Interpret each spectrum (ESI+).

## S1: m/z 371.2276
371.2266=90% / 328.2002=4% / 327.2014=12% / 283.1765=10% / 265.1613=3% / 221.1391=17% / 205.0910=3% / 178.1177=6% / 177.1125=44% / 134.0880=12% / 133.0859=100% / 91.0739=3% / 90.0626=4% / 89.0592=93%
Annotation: [M+H]+ of C16H34O9, probably Octaethylene glycol, OCCOCCOCCOCCOCCOCCOCCOCCO. Likely class: Organooxygen compounds. (p = 0.84). Retention 2.2 min.
Possible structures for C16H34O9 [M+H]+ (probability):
- Octaethylene glycol, OCCOCCOCCOCCOCCOCCOCCOCCO (84%)
- not listed (16%)
Peak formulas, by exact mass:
- 371.2266: C16H35O9+ precursor
- 327.2014: C14H31O8+ (loss of C2H4O)
- 177.1125: C8H17O4+ from *CCOCCOCCOCCO
- 133.0859: C6H13O3+ from *CCOCCOCCO
- 89.0592: C4H9O2+ from *CCOCCO

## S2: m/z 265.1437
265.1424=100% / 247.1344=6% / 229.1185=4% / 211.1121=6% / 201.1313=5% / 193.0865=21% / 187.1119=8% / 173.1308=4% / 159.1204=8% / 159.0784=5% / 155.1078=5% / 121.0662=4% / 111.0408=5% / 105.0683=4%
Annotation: The ion is C15H21O4+. Retention 2.3 min.

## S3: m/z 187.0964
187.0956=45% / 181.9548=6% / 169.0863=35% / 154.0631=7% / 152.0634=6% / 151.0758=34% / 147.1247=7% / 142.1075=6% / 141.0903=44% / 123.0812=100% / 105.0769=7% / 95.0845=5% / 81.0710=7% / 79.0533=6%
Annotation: Likely formula C9H14O4 ([M+H]+, ion C9H15O4+). This scan alone may not settle the call. (p = 0.88). Retention 2.1 min.
Peak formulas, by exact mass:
- 187.0956: C9H15O4+ precursor
- 169.0863: C9H13O3+ (loss of H2O)
- 151.0758: C9H11O2+ (loss of 2 H2O)
- 141.0903: C8H13O2+ (loss of CH2O2)
- 123.0812: C8H11O+ (loss of CH2O2 + H2O)
- 95.0845: C7H11+ (loss of C2H4O4)
- 79.0533: C6H7+

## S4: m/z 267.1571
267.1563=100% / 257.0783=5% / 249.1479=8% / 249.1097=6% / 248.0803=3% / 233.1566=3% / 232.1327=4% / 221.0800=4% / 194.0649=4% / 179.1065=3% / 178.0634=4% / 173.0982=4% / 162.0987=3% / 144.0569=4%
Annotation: Tentative composition C13H24NaO4+. This scan alone may not settle the call. Retention 2.5 min.

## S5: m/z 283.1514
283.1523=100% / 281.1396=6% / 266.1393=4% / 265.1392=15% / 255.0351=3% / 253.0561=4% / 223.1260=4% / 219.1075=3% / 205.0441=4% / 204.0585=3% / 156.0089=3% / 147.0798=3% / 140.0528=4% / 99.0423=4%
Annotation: Tentative composition C13H24NaO5+. This scan alone may not settle the call. Retention 2.2 min.

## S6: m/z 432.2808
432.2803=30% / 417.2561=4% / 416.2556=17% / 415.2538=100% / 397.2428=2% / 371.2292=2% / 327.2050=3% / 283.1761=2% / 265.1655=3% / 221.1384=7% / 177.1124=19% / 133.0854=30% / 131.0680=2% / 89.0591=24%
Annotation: [M+NH4]+ of C18H38O10, probably Nonaethylene glycol, OCCOCCOCCOCCOCCOCCOCCOCCOCCO. Likely class: Organooxygen compounds. (p = 0.87). Retention 2.4 min.
Possible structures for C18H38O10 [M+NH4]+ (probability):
- Nonaethylene glycol, OCCOCCOCCOCCOCCOCCOCCOCCOCCO (87%)
- not listed (13%)
Peak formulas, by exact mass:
- 432.2803: C18H42NO10+ precursor
- 415.2538: C18H39O10+ (loss of NH3)
- 221.1384: C10H21O5+ from *CCOCCOCCOCCOCCO
- 177.1124: C8H17O4+ from *CCOCCOCCOCCO
- 133.0854: C6H13O3+ from *CCOCCOCCO
- 89.0591: C4H9O2+ from *CCOCCO

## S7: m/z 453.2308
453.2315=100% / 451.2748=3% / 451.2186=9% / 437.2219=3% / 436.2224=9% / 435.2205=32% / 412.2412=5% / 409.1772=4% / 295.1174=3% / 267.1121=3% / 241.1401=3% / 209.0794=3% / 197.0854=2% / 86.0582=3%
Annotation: Mass differences fit H2O to 435.2205. Retention 2.3 min.

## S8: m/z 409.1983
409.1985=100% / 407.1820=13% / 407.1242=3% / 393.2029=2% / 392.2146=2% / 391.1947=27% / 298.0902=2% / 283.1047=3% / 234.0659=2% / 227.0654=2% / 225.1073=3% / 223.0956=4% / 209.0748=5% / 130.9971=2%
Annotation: Tentative composition C23H30NaO5+. Retention 2.1 min.

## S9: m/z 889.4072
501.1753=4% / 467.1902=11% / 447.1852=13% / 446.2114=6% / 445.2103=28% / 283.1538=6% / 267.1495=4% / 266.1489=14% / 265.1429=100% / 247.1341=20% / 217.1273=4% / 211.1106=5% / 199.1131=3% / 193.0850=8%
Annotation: Tentative composition C42H65O20+. (p = 0.68). Retention 2.3 min.
Peak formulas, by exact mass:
- 467.1902: C23H31O10+
- 447.1852: C20H31O11+
- 283.1538: C15H23O5+
- 265.1429: C15H21O4+
- 211.1106: C15H15O+
- 193.0850: C11H13O3+

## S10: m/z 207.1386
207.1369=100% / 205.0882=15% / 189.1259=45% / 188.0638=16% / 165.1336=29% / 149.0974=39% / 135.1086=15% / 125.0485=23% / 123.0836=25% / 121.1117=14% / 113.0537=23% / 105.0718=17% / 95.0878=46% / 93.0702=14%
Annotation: The ion is C13H19O2+. This scan alone may not settle the call. Retention 2.2 min.

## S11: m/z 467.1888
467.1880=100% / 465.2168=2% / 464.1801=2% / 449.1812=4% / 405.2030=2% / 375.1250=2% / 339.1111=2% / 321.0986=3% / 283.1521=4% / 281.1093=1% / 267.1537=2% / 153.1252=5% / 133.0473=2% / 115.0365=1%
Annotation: Tentative composition C21H32NaO10+. This scan alone may not settle the call. Retention 2.3 min.

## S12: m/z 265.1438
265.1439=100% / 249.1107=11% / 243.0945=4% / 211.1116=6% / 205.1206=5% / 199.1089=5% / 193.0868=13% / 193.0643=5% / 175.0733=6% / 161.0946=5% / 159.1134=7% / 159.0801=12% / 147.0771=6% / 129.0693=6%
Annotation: The ion is C15H21O4+. Retention 2.3 min.

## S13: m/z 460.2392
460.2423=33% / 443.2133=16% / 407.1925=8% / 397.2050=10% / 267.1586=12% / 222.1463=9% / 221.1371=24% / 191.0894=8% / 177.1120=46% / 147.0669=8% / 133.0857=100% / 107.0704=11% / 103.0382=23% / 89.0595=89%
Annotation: Tentative composition C18H38NO12+. (p = 0.56). Retention 2.5 min.
Possible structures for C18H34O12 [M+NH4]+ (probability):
- bis[2-[2-[2-(2-hydroxyethoxy)ethoxy]ethoxy]ethyl], O=C(OCCOCCOCCOCCO)C(=O)OCCOCCOCCOCCO (39%)
- not listed (61%)
Peak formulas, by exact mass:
- 460.2423: C18H38NO12+ precursor
- 443.2133: C18H35O12+ (loss of NH3)
- 407.1925: C18H31O10+ (loss of 2 H2O + NH3)
- 397.2050: C17H33O10+ (loss of CH5NO2)
- 267.1586: C15H23O4+
- 221.1371: C10H21O5+
- 177.1120: C8H17O4+
- 133.0857: C6H13O3+
- 107.0704: C4H11O3+
- 103.0382: C4H7O3+
- 89.0595: C4H9O2+

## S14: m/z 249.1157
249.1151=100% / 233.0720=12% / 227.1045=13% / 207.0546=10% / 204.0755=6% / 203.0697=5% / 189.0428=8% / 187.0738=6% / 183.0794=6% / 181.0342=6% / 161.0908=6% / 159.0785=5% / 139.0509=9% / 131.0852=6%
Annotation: By mass alone: 131.0852 C10H11+. Retention 2.5 min.

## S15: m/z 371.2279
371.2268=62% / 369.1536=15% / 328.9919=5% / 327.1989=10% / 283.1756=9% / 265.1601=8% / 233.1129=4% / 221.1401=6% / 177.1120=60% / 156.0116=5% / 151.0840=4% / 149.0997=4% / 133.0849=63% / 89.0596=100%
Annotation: The ion is C16H35O9+. This scan alone may not settle the call. (p = 0.96). Retention 2.2 min.
Peak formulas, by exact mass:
- 371.2268: C16H35O9+ precursor
- 283.1756: C12H27O7+ (loss of C4H8O2)
- 177.1120: C8H17O4+
- 133.0849: C6H13O3+
- 89.0596: C4H9O2+

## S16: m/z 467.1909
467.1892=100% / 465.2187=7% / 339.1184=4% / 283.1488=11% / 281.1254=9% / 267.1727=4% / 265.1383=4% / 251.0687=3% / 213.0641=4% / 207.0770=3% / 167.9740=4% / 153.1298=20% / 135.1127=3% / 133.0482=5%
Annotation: Tentative composition C21H32NaO10+. This scan alone may not settle the call. Retention 2.4 min.

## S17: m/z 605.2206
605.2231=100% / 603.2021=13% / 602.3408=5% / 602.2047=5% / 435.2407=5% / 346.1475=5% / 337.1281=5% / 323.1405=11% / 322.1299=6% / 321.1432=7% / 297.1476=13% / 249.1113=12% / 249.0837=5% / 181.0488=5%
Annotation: The ion is C28H38NaO13+. This scan alone may not settle the call. Retention 2.6 min.

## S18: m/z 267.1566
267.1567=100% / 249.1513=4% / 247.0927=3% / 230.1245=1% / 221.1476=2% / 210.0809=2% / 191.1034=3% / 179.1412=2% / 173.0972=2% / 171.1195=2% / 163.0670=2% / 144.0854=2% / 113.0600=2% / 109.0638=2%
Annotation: Tentative composition C13H24NaO4+. This scan alone may not settle the call. Retention 2.5 min.

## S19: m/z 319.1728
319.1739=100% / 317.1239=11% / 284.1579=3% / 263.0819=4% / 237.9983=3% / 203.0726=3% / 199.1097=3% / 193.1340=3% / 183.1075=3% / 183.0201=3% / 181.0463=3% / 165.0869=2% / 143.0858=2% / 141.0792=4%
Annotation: Tentative composition C13H28NaO7+. Another ion of the same compound would help confirm this. Retention 2.1 min.

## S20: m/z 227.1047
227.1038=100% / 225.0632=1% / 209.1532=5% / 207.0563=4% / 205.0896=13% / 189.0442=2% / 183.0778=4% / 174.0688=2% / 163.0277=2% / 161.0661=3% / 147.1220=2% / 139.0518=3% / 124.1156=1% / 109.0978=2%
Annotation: No annotation. Retention 2.4 min.

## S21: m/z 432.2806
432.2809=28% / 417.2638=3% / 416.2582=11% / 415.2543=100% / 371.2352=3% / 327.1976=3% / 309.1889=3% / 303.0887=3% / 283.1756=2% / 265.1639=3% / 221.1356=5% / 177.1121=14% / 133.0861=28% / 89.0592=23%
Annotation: [M+NH4]+ of C18H38O10, probably Nonaethylene glycol, OCCOCCOCCOCCOCCOCCOCCOCCOCCO. (p = 0.87). Retention 2.4 min.
Possible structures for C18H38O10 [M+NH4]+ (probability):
- Nonaethylene glycol, OCCOCCOCCOCCOCCOCCOCCOCCOCCO (87%)
- not listed (13%)
Peak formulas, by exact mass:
- 432.2809: C18H42NO10+ precursor
- 415.2543: C18H39O10+ (loss of NH3)
- 177.1121: C8H17O4+ from *CCOCCOCCOCCO
- 133.0861: C6H13O3+ from *CCOCCOCCO
- 89.0592: C4H9O2+ from *CCOCCO

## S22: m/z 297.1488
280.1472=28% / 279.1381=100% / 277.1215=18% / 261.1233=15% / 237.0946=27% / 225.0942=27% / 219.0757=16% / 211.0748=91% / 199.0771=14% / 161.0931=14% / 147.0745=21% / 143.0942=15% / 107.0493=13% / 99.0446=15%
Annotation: The ion is C19H21O3+. Retention 2.6 min.

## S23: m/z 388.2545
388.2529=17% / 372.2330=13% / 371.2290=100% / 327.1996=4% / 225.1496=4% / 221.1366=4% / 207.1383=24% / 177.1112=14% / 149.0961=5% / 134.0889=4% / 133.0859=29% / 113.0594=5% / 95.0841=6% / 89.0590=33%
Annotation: Tentative composition C16H38NO9+. This scan alone may not settle the call. Retention 2.2 min.

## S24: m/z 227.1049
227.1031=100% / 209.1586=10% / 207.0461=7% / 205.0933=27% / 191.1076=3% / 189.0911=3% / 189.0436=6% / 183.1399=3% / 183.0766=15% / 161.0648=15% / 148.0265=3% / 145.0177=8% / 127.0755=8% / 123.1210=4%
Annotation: By mass alone: 127.0755 C7H11O2+. Retention 2.4 min.

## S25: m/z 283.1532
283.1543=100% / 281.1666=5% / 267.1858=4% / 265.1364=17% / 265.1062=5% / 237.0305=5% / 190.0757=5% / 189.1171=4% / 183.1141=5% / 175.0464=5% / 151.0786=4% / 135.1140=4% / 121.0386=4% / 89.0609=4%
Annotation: Tentative composition C15H23O5+. This scan alone may not settle the call. Retention 2.2 min.

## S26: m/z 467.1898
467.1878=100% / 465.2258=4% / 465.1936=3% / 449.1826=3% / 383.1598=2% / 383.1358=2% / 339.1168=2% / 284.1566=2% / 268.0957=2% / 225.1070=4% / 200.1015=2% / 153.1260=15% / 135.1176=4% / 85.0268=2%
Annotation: Tentative composition C21H32NaO10+. This scan alone may not settle the call. Retention 2.3 min.

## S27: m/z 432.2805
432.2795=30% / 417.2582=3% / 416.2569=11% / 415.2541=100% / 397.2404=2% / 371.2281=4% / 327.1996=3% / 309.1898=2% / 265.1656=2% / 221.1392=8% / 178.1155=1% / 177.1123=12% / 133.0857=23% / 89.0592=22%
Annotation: [M+NH4]+ of C18H38O10, probably Nonaethylene glycol, OCCOCCOCCOCCOCCOCCOCCOCCOCCO. Likely class: Organooxygen compounds. (p = 0.87). Retention 2.4 min.
Possible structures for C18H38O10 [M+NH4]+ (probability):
- Nonaethylene glycol, OCCOCCOCCOCCOCCOCCOCCOCCOCCO (87%)
- not listed (13%)
Peak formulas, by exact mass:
- 432.2795: C18H42NO10+ precursor
- 415.2541: C18H39O10+ (loss of NH3)
- 177.1123: C8H17O4+ from *CCOCCOCCOCCO
- 133.0857: C6H13O3+ from *CCOCCOCCO
- 89.0592: C4H9O2+ from *CCOCCO

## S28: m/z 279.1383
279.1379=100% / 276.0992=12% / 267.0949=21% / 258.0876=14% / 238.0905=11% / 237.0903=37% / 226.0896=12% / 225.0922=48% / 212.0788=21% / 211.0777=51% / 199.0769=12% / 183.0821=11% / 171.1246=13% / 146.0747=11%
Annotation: Mass differences fit C3H6 to 237.0903. Retention 2.6 min.

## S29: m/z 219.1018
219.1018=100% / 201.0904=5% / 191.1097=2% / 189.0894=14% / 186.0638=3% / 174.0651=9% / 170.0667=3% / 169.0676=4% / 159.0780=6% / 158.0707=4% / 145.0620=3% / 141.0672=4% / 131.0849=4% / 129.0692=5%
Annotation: The ion is C13H15O3+. This scan alone may not settle the call. Retention 2.6 min.
